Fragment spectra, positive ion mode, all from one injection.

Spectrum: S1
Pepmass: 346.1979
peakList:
  127.0866: 19  # C6H11N2O+
  129.1001: 18
  132.1000: 9
  136.0768: 8
  141.1000: 9
  142.0869: 30  # C7H12NO2+
  152.0701: 10  # C8H10NO2+
  156.1008: 11  # C8H14NO2+
  169.0963: 14  # C8H13N2O2+
  183.1131: 9  # C9H15N2O2+
  186.1249: 14
  187.1081: 100  # C8H15N2O3+
  188.1112: 12
  197.0917: 8  # C9H13N2O3+
  200.1355: 9
  201.1231: 64  # C9H17N2O3+
  202.1233: 11  # C13H16NO+
  214.1185: 24  # C9H16N3O3+
  215.1034: 59  # C9H15N2O4+
  217.1069: 8
  228.1336: 11  # C10H18N3O3+
  229.1170: 26  # C10H17N2O4+
  229.1449: 16
  231.1712: 12  # C11H23N2O3+
  246.1461: 14
  256.1153: 9
  327.2004: 9
  328.2276: 9
Interpretation: Best ion formula, uncertain: C15H28N3O6+. Confidence 0.79. Retention time: 185 s.
Chance of each structure for C15H27N3O6 [M+H]+: Val-Asp-Ile, CCC(C)C(NC(=O)C(CC(=O)O)NC(=O)C(N)C(C)C)C(=O)O, p=0.16 | Leu-Asp-Val, CC(C)CC(N)C(=O)NC(CC(=O)O)C(=O)NC(C(=O)O)C(C)C, p=0.09 | Asp-Val-Leu, CC(C)CC(NC(=O)C(NC(=O)C(N)CC(=O)O)C(C)C)C(=O)O, p=0.06 | Asp-Val-Ile, CCC(C)C(NC(=O)C(NC(=O)C(N)CC(=O)O)C(C)C)C(=O)O, p=0.06 | Ile-Asp-Val, CCC(C)C(N)C(=O)NC(CC(=O)O)C(=O)NC(C(=O)O)C(C)C, p=0.05 | other, p=0.58

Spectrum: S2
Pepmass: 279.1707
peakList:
  103.0540: 16  # C8H7+
  120.0808: 100  # C8H10N+
  121.0839: 13
  125.0687: 2
  129.0685: 3
  129.1019: 10  # C6H13N2O+
  130.0643: 5  # C9H8N+
  130.0855: 2
  132.0824: 2
  132.1032: 5
  136.0746: 5  # C8H10NO+
  150.0620: 3
  157.0738: 4
  159.0930: 6
  165.0945: 3
  166.1209: 2
  187.0872: 2
  188.0681: 4
  209.1260: 5
  226.1550: 4
  233.1654: 7  # C14H21N2O+
  241.1091: 3
  249.1488: 2
  262.0912: 3
  279.1690: 21  # precursor
Interpretation: Likely formula C15H22N2O3 ([M+H]+, ion C15H23N2O3+). Class: Carboxylic acids and derivatives. This scan alone may not settle the call. Confidence 0.90. Retention time: 196 s.

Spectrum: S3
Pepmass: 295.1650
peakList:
  107.0459: 7  # C2H7N2O3+
  119.0491: 9  # C8H7O+
  120.0508: 4
  120.0818: 9
  121.0680: 5
  129.1019: 6  # C6H13N2O+
  130.0856: 4  # C6H12NO2+
  136.0756: 100  # C8H10NO+
  137.0794: 16
  149.1291: 6  # C6H17N2O2+
  166.1207: 5
  185.1509: 4
  215.1382: 6  # C10H19N2O3+
  245.2266: 5
  247.2370: 9
  250.1472: 6
  257.2448: 7
  263.2333: 9
  265.2503: 4
  295.1659: 23  # precursor
Interpretation: [M+H]+ of C15H22N2O4; probably H-Tyr-Ile-OH, CCC(C)C(NC(=O)C(N)Cc1ccc(O)cc1)C(=O)O or a near isomer. Confidence 0.76. Retention time: 174 s.
Chance of each structure for C15H22N2O4 [M+H]+: H-Tyr-Ile-OH, CCC(C)C(NC(=O)C(N)Cc1ccc(O)cc1)C(=O)O, p=0.33 | H-Tyr-Leu-OH, CC(C)CC(NC(=O)C(N)Cc1ccc(O)cc1)C(=O)O, p=0.19 | H-Leu-Tyr-OH, CC(C)CC(N)C(=O)NC(Cc1ccc(O)cc1)C(=O)O, p=0.04 | other, p=0.44

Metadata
Species: Homo sapiens
Instrument: maXis
Study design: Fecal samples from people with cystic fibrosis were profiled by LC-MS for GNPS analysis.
Clinical group: cystic fibrosis
Material: feces
Study: CF Fecal study
Keywords: cystic fibrosis, fecal
